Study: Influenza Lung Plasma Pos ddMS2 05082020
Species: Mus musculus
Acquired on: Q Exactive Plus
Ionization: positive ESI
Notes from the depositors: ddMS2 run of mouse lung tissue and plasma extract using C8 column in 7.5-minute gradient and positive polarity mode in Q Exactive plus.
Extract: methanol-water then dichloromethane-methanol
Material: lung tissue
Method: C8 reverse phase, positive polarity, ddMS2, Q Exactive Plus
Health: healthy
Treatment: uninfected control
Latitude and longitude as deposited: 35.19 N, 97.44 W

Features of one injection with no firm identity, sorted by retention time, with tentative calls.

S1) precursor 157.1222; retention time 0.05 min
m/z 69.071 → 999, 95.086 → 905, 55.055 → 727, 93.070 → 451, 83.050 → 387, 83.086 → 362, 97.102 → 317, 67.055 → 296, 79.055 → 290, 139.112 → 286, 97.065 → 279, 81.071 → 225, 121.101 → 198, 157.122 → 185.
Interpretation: Precursor loses H2O to 139.112, 2 H2O to 121.101, C2H4O2 to 97.102. Low-mass fragments fit 97.102 C7H13+, 97.065 C6H9O+, 95.086 C7H11+, 83.086 C6H11+, 83.050 C5H7O+, 81.071 C6H9+, 69.071 C5H9+, 67.055 C5H7+, 55.055 C4H7+.

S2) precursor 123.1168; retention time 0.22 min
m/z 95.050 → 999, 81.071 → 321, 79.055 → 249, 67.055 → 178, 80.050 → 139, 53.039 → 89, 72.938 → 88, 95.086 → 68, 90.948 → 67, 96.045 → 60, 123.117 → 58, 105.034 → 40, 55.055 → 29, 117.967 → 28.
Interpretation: Ion formula probably C9H15+.

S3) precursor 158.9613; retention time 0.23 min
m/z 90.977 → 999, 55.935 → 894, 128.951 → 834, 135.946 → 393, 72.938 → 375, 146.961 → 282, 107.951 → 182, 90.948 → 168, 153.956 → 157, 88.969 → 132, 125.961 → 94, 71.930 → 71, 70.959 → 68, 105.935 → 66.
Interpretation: Likely inorganic or metal-containing ion.

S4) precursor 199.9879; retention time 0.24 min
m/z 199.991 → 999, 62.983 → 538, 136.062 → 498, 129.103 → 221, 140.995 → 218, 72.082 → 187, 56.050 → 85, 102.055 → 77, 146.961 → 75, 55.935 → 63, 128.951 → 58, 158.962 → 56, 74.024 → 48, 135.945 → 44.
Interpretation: Likely inorganic or metal-containing ion. A better scan would help confirm this.

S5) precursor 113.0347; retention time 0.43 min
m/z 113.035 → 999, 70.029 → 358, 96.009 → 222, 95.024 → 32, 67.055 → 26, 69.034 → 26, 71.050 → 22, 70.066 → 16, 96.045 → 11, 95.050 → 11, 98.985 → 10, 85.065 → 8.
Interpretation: Likely Uracil, O=c1cc[nH]c(=O)[nH]1 (C4H4N2O2, [M+H]+). Class: Diazines.
Ranked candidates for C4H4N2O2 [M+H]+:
- Uracil, O=c1cc[nH]c(=O)[nH]1, p=0.79
- not listed, p=0.21
Assigned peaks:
- 70.029 = C3H4NO+ (loss of HNCO)
- 95.024 = C4H3N2O+ (loss of H2O)
- 96.009 = C4H2NO2+ (loss of NH3)
- 113.035 = C4H5N2O2+ precursor

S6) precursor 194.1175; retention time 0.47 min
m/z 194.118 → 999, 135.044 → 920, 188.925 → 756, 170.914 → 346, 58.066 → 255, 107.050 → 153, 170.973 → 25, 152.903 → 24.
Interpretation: Tentatively (4-carboxyphenyl)methyl-trimethylazanium, C[N+](C)(C)Cc1ccc(C(=O)O)cc1 or a related isomer (C11H16NO2, [M]+). Class: Benzene and substituted derivatives.
Ranked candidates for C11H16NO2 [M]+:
- (4-carboxyphenyl)methyl-trimethylazanium, C[N+](C)(C)Cc1ccc(C(=O)O)cc1, p=0.46
- (3-carboxyphenyl)methyl-trimethylazanium, C[N+](C)(C)Cc1cccc(C(=O)O)c1, p=0.03
- not listed, p=0.51
Assigned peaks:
- 58.066 = C3H8N+ (loss of C8H8O2)
- 107.050 = C7H7O+ (loss of C4H9NO)
- 135.044 = C8H7O2+ (loss of C3H9N)
- 194.118 = C11H16NO2+ precursor

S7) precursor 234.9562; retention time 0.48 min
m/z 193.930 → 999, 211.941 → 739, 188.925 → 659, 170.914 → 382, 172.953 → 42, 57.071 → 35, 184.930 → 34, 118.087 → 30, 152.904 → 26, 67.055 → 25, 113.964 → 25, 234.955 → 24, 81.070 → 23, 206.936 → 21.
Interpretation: Likely inorganic or metal-containing ion.

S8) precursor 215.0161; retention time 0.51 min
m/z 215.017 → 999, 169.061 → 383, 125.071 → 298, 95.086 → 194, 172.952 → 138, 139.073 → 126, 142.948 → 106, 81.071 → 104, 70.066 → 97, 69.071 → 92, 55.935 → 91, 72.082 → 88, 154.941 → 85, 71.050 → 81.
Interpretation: No confident match or formula.
